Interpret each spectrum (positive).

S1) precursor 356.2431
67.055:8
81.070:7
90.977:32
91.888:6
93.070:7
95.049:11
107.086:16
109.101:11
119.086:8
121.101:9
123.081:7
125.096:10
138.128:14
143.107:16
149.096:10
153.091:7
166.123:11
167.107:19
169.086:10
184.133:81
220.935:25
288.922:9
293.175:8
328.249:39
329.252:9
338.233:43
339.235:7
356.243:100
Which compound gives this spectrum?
The ion is C19H34NO5+. This scan alone may not settle the call. RT 246 s.
Fragment ions: 67.055 C5H7+ | 81.070 C6H9+ | 93.070 C7H9+ | 95.049 C6H7O+ | 107.086 C8H11+ | 109.101 C8H13+ | 119.086 C9H11+ | 121.101 C9H13+ | 123.081 C8H11O+ | 125.096 C8H13O+ | 143.107 C8H15O2+ | 149.096 C10H13O+ | 153.091 C9H13O2+ | 166.123 C10H16NO+ | 167.107 C10H15O2+ | 169.086 C9H13O3+ | 184.133 C10H18NO2+ | 293.175 C17H25O4+ | 328.249 C18H34NO4+ | 338.233 C19H32NO4+ | 356.243 precursor

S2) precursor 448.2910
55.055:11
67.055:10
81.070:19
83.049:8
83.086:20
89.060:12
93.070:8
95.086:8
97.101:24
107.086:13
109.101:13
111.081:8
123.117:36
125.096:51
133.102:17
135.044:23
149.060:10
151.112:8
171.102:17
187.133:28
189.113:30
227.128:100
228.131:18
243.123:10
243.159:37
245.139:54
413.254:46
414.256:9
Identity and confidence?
Tentative composition C22H42NO8+. RT 263 s.
Fragment ions: 55.055 C4H7+ | 67.055 C5H7+ | 81.070 C6H9+ | 83.049 C5H7O+ | 83.086 C6H11+ | 89.060 C4H9O2+ | 93.070 C7H9+ | 95.086 C7H11+ | 97.101 C7H13+ | 107.086 C8H11+ | 109.101 C8H13+ | 111.081 C7H11O+ | 123.117 C9H15+ | 125.096 C8H13O+ | 133.102 C10H13+ | 135.044 C8H7O2+ | 149.060 C9H9O2+ | 151.112 C10H15O+ | 171.102 C9H15O3+ | 187.133 C10H19O3+ | 189.113 C9H17O4+ | 227.128 C12H19O4+ | 243.123 C12H19O5+ | 243.159 C13H23O4+ | 245.139 C12H21O5+ | 413.254 C22H37O7+

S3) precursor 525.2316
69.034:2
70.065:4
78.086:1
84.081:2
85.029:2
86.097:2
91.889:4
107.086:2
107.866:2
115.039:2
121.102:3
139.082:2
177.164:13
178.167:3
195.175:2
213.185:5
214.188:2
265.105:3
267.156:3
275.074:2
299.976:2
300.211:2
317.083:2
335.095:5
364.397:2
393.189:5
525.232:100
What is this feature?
Small ions: 121.102 C9H13+, 115.039 C5H7O3+, 107.086 C8H11+, 86.097 C5H12N+, 85.029 C4H5O2+, 84.081 C5H10N+, 70.065 C4H8N+, 69.034 C4H5O+. Commonly read as 86.097 (leucine or isoleucine immonium), 70.065 (proline immonium), though other structures fit. RT 168 s.

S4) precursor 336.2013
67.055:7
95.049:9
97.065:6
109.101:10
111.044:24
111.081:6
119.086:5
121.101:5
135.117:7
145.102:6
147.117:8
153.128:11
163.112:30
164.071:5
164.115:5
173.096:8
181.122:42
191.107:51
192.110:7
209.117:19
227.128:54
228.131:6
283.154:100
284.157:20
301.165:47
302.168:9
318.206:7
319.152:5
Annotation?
Tentatively the lipid MG 12:2;O3 (C15H26O7, [M+NH4]+). RT 186 s.
Fragment ions: 67.055 C5H7+ | 95.049 C6H7O+ | 97.065 C6H9O+ | 109.101 C8H13+ | 111.044 C6H7O2+ | 111.081 C7H11O+ | 119.086 C9H11+ | 121.101 C9H13+ | 135.117 C10H15+ | 145.102 C11H13+ | 147.117 C11H15+ | 153.128 C10H17O+ | 163.112 C11H15O+ | 164.071 C9H10NO2+ | 173.096 C12H13O+ | 181.122 C11H17O2+ | 191.107 C12H15O2+ | 209.117 C12H17O3+ | 227.128 C12H19O4+ | 283.154 C15H23O5+ | 301.165 C15H25O6+

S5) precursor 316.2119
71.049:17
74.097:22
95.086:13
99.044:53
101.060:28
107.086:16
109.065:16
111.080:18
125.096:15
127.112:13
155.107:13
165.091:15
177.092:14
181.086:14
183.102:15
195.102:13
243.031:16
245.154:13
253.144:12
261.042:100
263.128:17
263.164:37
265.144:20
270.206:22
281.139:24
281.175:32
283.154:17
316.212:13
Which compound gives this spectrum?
The ion is C16H30NO5+. RT 175 s.
Fragment ions: 71.049 C4H7O+ | 95.086 C7H11+ | 99.044 C5H7O2+ | 101.060 C5H9O2+ | 107.086 C8H11+ | 109.065 C7H9O+ | 111.080 C7H11O+ | 125.096 C8H13O+ | 127.112 C8H15O+ | 155.107 C9H15O2+ | 165.091 C10H13O2+ | 183.102 C10H15O3+ | 245.154 C16H21O2+ | 253.144 C14H21O4+ | 263.164 C16H23O3+ | 270.206 C15H28NO3+ | 281.175 C16H25O4+ | 316.212 precursor

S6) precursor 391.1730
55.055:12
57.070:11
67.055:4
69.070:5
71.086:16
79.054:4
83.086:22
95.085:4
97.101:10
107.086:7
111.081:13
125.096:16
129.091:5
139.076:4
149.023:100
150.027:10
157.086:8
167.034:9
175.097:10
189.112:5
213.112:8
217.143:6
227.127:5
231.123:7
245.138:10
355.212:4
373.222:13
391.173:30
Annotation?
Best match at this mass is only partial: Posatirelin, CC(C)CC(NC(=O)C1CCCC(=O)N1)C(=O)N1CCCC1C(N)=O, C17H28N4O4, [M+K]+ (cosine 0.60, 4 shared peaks). Tentative formulas, best first: C19H28NaO7+ (90% of fragment height). Small ions: 157.086 C8H13O3+, 125.096 C8H13O+, 111.081 C7H11O+, 107.086 C8H11+, 97.101 C7H13+, 83.086 C6H11+, 71.086 C5H11+, 69.070 C5H9+, 57.070 C4H9+, 55.055 C4H7+. RT 220 s.
